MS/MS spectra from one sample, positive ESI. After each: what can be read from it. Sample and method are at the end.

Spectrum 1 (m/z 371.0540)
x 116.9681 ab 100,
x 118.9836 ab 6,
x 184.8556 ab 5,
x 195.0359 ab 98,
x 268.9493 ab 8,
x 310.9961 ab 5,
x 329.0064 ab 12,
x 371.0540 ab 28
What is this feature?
Likely metal adduct ion. (p = 0.78). Eluted at 1032 s.

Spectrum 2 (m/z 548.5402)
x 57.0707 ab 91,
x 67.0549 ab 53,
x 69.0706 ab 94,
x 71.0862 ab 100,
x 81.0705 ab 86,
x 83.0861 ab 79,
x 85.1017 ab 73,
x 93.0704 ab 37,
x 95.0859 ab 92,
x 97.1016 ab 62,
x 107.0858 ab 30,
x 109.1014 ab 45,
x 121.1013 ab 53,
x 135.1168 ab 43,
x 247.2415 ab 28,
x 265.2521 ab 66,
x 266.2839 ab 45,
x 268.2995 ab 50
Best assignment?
Best ion formula, uncertain: C36H70NO2+. (p = 0.57). Eluted at 1032 s.
Assigned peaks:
m/z 135.1168 C10H15+
m/z 121.1013 C9H13+
m/z 109.1014 C8H13+
m/z 107.0858 C8H11+
m/z 97.1016 C7H13+
m/z 95.0859 C7H11+
m/z 93.0704 C7H9+
m/z 85.1017 C6H13+
m/z 83.0861 C6H11+
m/z 81.0705 C6H9+
m/z 71.0862 C5H11+
m/z 69.0706 C5H9+
m/z 67.0549 C5H7+
m/z 57.0707 C4H9+
Possible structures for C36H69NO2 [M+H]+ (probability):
[[(Z)-octadec-9-enyl]amino] (Z)-octadec-9-enoate, CCCCCCCCC=CCCCCCCCCNOC(=O)CCCCCCCC=CCCCCCCCC (0.10)
[(Z)-18-aminooctadec-9-enyl] (Z)-octadec-9-enoate, CCCCCCCCC=CCCCCCCCC(=O)OCCCCCCCCC=CCCCCCCCCN (0.05)
none of these (0.85)

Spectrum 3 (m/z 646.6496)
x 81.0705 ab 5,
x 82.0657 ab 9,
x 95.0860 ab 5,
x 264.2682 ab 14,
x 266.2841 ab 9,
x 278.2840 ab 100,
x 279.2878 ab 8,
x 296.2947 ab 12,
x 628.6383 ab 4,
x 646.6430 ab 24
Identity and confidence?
Composition C43H84NO2+; not identified further. Eluted at 1033 s.

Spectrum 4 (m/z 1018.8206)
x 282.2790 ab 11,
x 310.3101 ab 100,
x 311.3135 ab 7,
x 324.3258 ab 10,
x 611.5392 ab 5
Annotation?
Best ion formula, uncertain: C61H113NO8P+. Eluted at 1033 s.

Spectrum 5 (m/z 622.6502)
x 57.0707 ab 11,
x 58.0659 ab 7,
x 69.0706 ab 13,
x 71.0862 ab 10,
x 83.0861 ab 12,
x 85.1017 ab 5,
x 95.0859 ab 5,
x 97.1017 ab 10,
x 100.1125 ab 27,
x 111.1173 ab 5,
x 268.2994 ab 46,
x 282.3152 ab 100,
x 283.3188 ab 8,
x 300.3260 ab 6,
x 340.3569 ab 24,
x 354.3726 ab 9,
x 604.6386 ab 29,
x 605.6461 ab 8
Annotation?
Best ion formula, uncertain: C41H84NO2+. A better scan would help confirm this. Eluted at 1033 s.

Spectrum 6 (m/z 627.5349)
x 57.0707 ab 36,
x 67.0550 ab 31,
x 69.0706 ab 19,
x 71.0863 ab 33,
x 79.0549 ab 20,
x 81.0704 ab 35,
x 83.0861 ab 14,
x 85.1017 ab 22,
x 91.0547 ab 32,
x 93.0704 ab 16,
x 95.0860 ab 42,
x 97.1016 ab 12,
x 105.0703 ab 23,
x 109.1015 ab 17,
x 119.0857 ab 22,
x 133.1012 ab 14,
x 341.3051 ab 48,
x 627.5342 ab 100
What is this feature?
Best ion formula, uncertain: C41H71O4+. (p = 0.51). Eluted at 1032 s.
Assigned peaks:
m/z 627.5342 precursor
m/z 341.3051 C21H41O3+
m/z 133.1012 C10H13+
m/z 119.0857 C9H11+
m/z 109.1015 C8H13+
m/z 105.0703 C8H9+
m/z 97.1016 C7H13+
m/z 95.0860 C7H11+
m/z 93.0704 C7H9+
m/z 91.0547 C7H7+
m/z 85.1017 C6H13+
m/z 83.0861 C6H11+
m/z 81.0704 C6H9+
m/z 79.0549 C6H7+
m/z 71.0863 C5H11+
m/z 69.0706 C5H9+
m/z 67.0550 C5H7+
m/z 57.0707 C4H9+

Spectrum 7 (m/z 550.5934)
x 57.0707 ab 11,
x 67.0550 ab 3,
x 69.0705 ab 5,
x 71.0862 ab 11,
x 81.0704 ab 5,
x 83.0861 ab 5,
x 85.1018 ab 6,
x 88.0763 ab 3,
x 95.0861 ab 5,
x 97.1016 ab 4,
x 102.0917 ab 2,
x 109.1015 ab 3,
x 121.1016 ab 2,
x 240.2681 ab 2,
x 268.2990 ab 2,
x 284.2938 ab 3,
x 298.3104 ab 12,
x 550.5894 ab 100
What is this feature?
By mass alone: 121.1016 C9H13+, 109.1015 C8H13+, 102.0917 C5H12NO+, 97.1016 C7H13+, 95.0861 C7H11+, 88.0763 C4H10NO+, 85.1018 C6H13+, 83.0861 C6H11+, 81.0704 C6H9+, 71.0862 C5H11+, 69.0705 C5H9+. Eluted at 1032 s.

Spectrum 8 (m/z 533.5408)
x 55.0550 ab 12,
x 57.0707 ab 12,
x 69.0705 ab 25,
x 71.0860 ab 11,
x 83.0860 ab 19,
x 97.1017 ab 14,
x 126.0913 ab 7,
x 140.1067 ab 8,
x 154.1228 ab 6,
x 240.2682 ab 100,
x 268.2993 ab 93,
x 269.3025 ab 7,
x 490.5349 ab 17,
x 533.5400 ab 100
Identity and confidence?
Best ion formula, uncertain: C35H69N2O+. Eluted at 1031 s.

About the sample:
Source: Homo sapiens
Mass spectrometer: Q-Exactive MS
Study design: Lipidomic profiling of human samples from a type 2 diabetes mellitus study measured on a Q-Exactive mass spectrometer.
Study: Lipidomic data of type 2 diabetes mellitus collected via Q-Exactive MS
Keywords: metabolomics
Repository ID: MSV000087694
